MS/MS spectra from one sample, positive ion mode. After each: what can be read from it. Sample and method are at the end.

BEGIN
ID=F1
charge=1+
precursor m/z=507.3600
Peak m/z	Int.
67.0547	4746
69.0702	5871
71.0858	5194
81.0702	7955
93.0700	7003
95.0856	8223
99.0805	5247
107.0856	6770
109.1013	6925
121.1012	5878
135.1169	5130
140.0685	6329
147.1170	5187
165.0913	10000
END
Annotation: By mass alone: 147.1170 C11H15+, 135.1169 C10H15+, 109.1013 C8H13+, 107.0856 C8H11+, 95.0856 C7H11+, 93.0700 C7H9+, 81.0702 C6H9+, 71.0858 C5H11+, 69.0702 C5H9+, 67.0547 C5H7+. No confident formula. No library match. RT = 304 s

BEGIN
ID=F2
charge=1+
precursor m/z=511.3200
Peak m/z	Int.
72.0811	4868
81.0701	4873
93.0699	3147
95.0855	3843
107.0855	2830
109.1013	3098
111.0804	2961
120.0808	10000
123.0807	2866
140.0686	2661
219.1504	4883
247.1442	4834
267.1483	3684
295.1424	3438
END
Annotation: By mass alone: 120.0808 C8H10N+, 109.1013 C8H13+, 107.0855 C8H11+, 95.0855 C7H11+, 93.0699 C7H9+, 81.0701 C6H9+, 72.0811 C4H10N+. Commonly read as 120.0808 (phenylalanine immonium), though other structures fit. Formula candidates: C27H47N2O5S+, score 0.32. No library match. RT = 298 s

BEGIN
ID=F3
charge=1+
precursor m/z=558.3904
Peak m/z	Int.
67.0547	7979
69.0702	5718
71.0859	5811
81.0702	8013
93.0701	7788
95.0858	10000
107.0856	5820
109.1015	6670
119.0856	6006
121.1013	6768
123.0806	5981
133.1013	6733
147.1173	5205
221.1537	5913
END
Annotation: By mass alone: 147.1173 C11H15+, 133.1013 C10H13+, 119.0856 C9H11+, 109.1015 C8H13+, 107.0856 C8H11+, 95.0858 C7H11+, 93.0701 C7H9+, 81.0702 C6H9+, 71.0859 C5H11+, 69.0702 C5H9+, 67.0547 C5H7+. Formula candidates: C30H57NO6P+, score 0.42; C32H52N3O5+, score 0.08. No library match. RT = 303 s

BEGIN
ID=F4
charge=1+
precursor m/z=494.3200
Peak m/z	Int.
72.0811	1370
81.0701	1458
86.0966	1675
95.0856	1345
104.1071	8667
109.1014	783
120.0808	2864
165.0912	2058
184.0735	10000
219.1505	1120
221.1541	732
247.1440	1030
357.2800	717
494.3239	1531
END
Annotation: By mass alone: 120.0808 C8H10N+, 109.1014 C8H13+, 104.1071 C5H14NO+, 95.0856 C7H11+, 86.0966 C5H12N+, 81.0701 C6H9+, 72.0811 C4H10N+. Commonly read as 120.0808 (phenylalanine immonium), 104.1071 (choline), though other structures fit. Formula candidates: C26H44N3O6+, score 0.18. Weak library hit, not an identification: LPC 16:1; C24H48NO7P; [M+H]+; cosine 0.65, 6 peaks. RT = 299 s

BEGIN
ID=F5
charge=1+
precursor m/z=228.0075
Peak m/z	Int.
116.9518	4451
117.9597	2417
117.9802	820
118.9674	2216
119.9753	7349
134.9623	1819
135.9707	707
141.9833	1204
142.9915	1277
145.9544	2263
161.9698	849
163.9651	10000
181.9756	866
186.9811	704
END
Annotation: Likely inorganic or metal-containing ion. RT = 360 s

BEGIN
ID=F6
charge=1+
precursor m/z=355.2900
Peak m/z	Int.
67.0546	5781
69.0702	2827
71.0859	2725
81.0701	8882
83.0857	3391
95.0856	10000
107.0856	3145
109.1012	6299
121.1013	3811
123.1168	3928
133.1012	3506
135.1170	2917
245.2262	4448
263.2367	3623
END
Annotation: By mass alone: 135.1170 C10H15+, 133.1012 C10H13+, 123.1168 C9H15+, 109.1012 C8H13+, 107.0856 C8H11+, 95.0856 C7H11+, 83.0857 C6H11+, 81.0701 C6H9+, 71.0859 C5H11+, 69.0702 C5H9+, 67.0546 C5H7+. No confident formula. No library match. RT = 310 s

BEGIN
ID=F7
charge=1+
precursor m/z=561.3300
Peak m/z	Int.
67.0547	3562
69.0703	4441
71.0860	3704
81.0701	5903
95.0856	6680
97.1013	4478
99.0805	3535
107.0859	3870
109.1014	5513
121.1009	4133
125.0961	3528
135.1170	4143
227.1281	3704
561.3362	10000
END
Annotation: By mass alone: 135.1170 C10H15+, 109.1014 C8H13+, 107.0859 C8H11+, 97.1013 C7H13+, 95.0856 C7H11+, 81.0701 C6H9+, 71.0860 C5H11+, 69.0703 C5H9+, 67.0547 C5H7+. Formula candidates: C28H49O11+, score 0.09. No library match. RT = 312 s

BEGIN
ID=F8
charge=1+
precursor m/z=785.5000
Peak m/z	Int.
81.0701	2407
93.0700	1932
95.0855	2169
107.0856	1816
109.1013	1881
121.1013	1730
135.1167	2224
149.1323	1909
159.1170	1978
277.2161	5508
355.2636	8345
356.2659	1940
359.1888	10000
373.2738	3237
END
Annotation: By mass alone: 159.1170 C12H15+, 149.1323 C11H17+, 135.1167 C10H15+, 109.1013 C8H13+, 107.0856 C8H11+, 95.0855 C7H11+, 93.0700 C7H9+, 81.0701 C6H9+. No confident formula. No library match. RT = 235 s

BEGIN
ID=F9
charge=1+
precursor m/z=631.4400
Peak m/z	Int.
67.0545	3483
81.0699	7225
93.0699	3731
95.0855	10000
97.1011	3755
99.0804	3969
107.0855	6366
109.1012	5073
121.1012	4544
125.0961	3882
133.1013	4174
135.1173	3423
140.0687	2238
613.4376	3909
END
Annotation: By mass alone: 135.1173 C10H15+, 133.1013 C10H13+, 109.1012 C8H13+, 107.0855 C8H11+, 97.1011 C7H13+, 95.0855 C7H11+, 93.0699 C7H9+, 81.0699 C6H9+, 67.0545 C5H7+. Formula candidates: C34H63O10+, score 0.39. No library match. RT = 324 s

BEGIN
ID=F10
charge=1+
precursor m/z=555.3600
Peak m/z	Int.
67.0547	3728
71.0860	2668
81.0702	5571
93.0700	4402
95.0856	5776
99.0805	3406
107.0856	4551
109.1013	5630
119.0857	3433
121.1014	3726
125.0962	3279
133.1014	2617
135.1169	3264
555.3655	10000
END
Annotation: By mass alone: 135.1169 C10H15+, 133.1014 C10H13+, 119.0857 C9H11+, 109.1013 C8H13+, 107.0856 C8H11+, 95.0856 C7H11+, 93.0700 C7H9+, 81.0702 C6H9+, 71.0860 C5H11+, 67.0547 C5H7+. No confident formula. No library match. RT = 296 s

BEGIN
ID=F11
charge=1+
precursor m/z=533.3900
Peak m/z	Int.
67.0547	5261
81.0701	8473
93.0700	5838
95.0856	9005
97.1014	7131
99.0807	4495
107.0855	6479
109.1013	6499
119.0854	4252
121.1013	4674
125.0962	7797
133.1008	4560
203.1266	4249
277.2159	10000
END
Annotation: By mass alone: 133.1008 C10H13+, 119.0854 C9H11+, 109.1013 C8H13+, 107.0855 C8H11+, 97.1014 C7H13+, 95.0856 C7H11+, 93.0700 C7H9+, 81.0701 C6H9+, 67.0547 C5H7+. No confident formula. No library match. RT = 306 s

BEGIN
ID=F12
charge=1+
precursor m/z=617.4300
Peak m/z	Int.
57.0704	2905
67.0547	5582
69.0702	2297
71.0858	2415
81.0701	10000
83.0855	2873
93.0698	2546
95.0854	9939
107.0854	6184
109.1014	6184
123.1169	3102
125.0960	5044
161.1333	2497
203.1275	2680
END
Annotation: By mass alone: 161.1333 C12H17+, 123.1169 C9H15+, 109.1014 C8H13+, 107.0854 C8H11+, 95.0854 C7H11+, 93.0698 C7H9+, 83.0855 C6H11+, 81.0701 C6H9+, 71.0858 C5H11+, 69.0702 C5H9+, 67.0547 C5H7+, 57.0704 C4H9+. Formula candidates: C33H61O10+, score 0.39; C39H57N2O4+, score 0.12; C37H62O5P+, score 0.11. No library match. RT = 335 s

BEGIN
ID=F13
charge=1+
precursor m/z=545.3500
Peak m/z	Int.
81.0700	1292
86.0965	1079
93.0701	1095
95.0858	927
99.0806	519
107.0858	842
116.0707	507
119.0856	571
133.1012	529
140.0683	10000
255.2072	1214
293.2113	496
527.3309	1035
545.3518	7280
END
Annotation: By mass alone: 133.1012 C10H13+, 119.0856 C9H11+, 116.0707 C5H10NO2+, 107.0858 C8H11+, 95.0858 C7H11+, 93.0701 C7H9+, 86.0965 C5H12N+, 81.0700 C6H9+. No confident formula. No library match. RT = 239 s

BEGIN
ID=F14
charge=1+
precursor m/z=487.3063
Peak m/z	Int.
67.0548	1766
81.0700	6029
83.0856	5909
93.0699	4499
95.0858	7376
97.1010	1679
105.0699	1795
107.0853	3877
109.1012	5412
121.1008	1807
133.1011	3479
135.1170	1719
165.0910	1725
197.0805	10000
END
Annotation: Tentative composition C29H43O6+. RT = 337 s.
Peak formulas, by exact mass: 67.0548 C5H7+; 81.0700 C6H9+; 83.0856 C6H11+; 93.0699 C7H9+; 95.0858 C7H11+; 97.1010 C7H13+; 105.0699 C8H9+; 107.0853 C8H11+; 109.1012 C8H13+; 133.1011 C10H13+; 135.1170 C10H15+; 165.0910 C10H13O2+; 197.0805 C10H13O4+

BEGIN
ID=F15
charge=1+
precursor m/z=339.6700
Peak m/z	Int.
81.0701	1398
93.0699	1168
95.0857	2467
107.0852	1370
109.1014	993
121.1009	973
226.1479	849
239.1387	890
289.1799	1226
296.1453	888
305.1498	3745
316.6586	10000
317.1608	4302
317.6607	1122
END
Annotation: By mass alone: 109.1014 C8H13+, 107.0852 C8H11+, 95.0857 C7H11+, 93.0699 C7H9+, 81.0701 C6H9+. No confident formula. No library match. RT = 264 s

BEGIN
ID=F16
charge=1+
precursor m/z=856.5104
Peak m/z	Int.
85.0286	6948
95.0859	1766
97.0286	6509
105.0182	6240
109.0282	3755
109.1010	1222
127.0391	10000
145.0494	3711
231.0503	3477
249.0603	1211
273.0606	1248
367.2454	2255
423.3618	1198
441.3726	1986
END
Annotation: By mass alone: 109.1010 C8H13+, 105.0182 C3H5O4+, 95.0859 C7H11+, 85.0286 C4H5O2+. No confident formula. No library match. RT = 269 s

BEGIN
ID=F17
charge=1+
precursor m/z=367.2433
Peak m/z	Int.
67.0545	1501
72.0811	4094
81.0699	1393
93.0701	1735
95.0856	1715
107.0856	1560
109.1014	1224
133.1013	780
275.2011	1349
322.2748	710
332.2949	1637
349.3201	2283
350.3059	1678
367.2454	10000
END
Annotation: By mass alone: 133.1013 C10H13+, 109.1014 C8H13+, 107.0856 C8H11+, 95.0856 C7H11+, 93.0701 C7H9+, 81.0699 C6H9+, 72.0811 C4H10N+, 67.0545 C5H7+. No confident formula. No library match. RT = 255 s

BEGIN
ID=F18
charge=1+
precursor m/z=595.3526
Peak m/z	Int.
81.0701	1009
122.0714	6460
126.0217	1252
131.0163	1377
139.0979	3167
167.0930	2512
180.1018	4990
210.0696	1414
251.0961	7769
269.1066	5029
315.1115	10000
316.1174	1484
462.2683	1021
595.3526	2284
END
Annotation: By mass alone: 81.0701 C6H9+. No confident formula. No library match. RT = 262 s

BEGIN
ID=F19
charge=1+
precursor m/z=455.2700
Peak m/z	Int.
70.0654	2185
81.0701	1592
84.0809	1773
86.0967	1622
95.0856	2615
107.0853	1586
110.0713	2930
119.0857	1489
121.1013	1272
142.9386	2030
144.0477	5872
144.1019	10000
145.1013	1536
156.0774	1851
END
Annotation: By mass alone: 145.1013 C11H13+, 119.0857 C9H11+, 107.0853 C8H11+, 95.0856 C7H11+, 86.0967 C5H12N+, 84.0809 C5H10N+, 81.0701 C6H9+, 70.0654 C4H8N+. Commonly read as 86.0967 (leucine or isoleucine immonium), 84.0809 (lysine or pipecolate immonium), 70.0654 (proline immonium), though other structures fit. No confident formula. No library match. RT = 205 s

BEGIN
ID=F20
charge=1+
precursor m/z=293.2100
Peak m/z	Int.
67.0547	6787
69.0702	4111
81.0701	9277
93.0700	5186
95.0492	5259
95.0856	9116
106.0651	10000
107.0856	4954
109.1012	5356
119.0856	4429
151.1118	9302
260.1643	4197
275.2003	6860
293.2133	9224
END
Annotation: Ion formula C18H29O3+; adduct and structure open. RT = 312 s.
Peak formulas, by exact mass: 67.0547 C5H7+; 69.0702 C5H9+; 81.0701 C6H9+; 93.0700 C7H9+; 95.0492 C6H7O+; 95.0856 C7H11+; 107.0856 C8H11+; 109.1012 C8H13+; 119.0856 C9H11+; 151.1118 C10H15O+; 275.2003 C18H27O2+; 293.2133 precursor

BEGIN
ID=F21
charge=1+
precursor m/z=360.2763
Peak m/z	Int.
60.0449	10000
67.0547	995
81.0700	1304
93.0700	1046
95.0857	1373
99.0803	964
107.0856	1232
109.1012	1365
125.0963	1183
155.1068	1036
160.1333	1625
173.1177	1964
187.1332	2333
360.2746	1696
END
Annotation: Ion C19H38NO5+, likely [M+H]+ of C19H37NO5; structure open. RT = 223 s.
Peak formulas, by exact mass: 60.0449 C2H6NO+; 67.0547 C5H7+; 81.0700 C6H9+; 93.0700 C7H9+; 95.0857 C7H11+; 99.0803 C6H11O+; 107.0856 C8H11+; 109.1012 C8H13+; 125.0963 C8H13O+; 155.1068 C9H15O2+; 160.1333 C8H18NO2+; 173.1177 C9H17O3+; 187.1332 C10H19O3+; 360.2746 precursor

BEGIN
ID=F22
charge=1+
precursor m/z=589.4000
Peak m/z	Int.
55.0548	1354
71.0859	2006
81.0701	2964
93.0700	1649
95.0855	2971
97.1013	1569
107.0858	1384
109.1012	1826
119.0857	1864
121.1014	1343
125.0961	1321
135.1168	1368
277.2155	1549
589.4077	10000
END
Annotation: By mass alone: 135.1168 C10H15+, 119.0857 C9H11+, 109.1012 C8H13+, 107.0858 C8H11+, 97.1013 C7H13+, 95.0855 C7H11+, 93.0700 C7H9+, 81.0701 C6H9+, 71.0859 C5H11+, 55.0548 C4H7+. No confident formula. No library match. RT = 335 s

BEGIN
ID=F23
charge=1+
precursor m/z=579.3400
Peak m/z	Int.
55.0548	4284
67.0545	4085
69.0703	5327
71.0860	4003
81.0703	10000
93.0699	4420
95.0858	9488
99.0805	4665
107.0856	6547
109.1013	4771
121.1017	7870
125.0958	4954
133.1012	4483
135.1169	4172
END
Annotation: By mass alone: 135.1169 C10H15+, 133.1012 C10H13+, 109.1013 C8H13+, 107.0856 C8H11+, 95.0858 C7H11+, 93.0699 C7H9+, 81.0703 C6H9+, 71.0860 C5H11+, 69.0703 C5H9+, 67.0545 C5H7+, 55.0548 C4H7+. No confident formula. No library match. RT = 295 s

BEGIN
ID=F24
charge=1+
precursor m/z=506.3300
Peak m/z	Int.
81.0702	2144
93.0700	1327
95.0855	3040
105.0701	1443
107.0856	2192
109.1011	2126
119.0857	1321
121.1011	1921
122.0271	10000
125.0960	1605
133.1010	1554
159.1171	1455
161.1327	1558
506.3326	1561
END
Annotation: Tentative composition C29H48NO4S+. RT = 268 s.
Peak formulas, by exact mass: 81.0702 C6H9+; 93.0700 C7H9+; 95.0855 C7H11+; 105.0701 C8H9+; 107.0856 C8H11+; 109.1011 C8H13+; 119.0857 C9H11+; 122.0271 C3H8NO2S+; 125.0960 C8H13O+; 133.1010 C10H13+; 159.1171 C12H15+; 161.1327 C12H17+; 506.3326 precursor

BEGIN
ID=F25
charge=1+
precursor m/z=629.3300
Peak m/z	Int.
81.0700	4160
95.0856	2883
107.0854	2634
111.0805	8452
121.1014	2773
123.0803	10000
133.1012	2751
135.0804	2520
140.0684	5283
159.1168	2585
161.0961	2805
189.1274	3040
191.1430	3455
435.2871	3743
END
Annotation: By mass alone: 159.1168 C12H15+, 133.1012 C10H13+, 107.0854 C8H11+, 95.0856 C7H11+, 81.0700 C6H9+. No confident formula. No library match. RT = 288 s

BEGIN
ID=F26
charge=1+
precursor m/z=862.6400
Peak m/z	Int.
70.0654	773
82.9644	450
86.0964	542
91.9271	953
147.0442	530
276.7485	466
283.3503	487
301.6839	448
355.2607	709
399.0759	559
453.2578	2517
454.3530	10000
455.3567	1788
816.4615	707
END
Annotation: By mass alone: 86.0964 C5H12N+, 70.0654 C4H8N+. No confident formula. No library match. RT = 260 s

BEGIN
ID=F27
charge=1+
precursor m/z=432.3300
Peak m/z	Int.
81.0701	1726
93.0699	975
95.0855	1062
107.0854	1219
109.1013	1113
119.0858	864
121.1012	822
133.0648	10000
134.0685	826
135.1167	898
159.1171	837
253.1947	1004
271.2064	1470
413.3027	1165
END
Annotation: By mass alone: 159.1171 C12H15+, 135.1167 C10H15+, 119.0858 C9H11+, 109.1013 C8H13+, 107.0854 C8H11+, 95.0855 C7H11+, 93.0699 C7H9+, 81.0701 C6H9+. Formula candidates: C27H46NOS+, score 0.25. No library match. RT = 277 s

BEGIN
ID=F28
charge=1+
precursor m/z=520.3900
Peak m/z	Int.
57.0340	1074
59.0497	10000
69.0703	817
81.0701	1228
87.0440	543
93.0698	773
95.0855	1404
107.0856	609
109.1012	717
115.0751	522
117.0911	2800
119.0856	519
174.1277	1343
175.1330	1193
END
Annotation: By mass alone: 174.1277 C12H16N+, 119.0856 C9H11+, 109.1012 C8H13+, 107.0856 C8H11+, 95.0855 C7H11+, 93.0698 C7H9+, 87.0440 C4H7O2+, 81.0701 C6H9+, 69.0703 C5H9+, 59.0497 C3H7O+, 57.0340 C3H5O+. Formula candidates: C31H55NO3P+, score 0.09. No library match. RT = 331 s

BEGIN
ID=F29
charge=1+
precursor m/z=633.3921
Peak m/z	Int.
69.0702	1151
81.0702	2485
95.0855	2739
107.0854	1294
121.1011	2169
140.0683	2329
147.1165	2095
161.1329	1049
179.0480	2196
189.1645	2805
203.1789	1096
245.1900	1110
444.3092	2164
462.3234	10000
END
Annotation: Tentative composition C35H57N2O6S+. This scan alone may not settle the call. RT = 272 s.
Peak formulas, by exact mass: 69.0702 C5H9+; 81.0702 C6H9+; 95.0855 C7H11+; 107.0854 C8H11+; 147.1165 C11H15+; 161.1329 C12H17+; 189.1645 C14H21+; 203.1789 C15H23+; 245.1900 C17H25O+; 444.3092 C27H42NO4+

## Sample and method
Source: Mus musculus
MS platform: Q Exactive
Preparation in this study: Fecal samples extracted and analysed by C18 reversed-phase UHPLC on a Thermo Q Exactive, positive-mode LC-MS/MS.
This injection: method: C18 RP UHPLC, Q Exactive, positive mode; medium: regular chow diet; time: before sleep disruption; latitude and longitude as deposited: 42.06 N, 87.67 W; treatment: sleep disruption; strain: C57BL/6N; material: feces
Project: ONR MouseStudy
MassIVE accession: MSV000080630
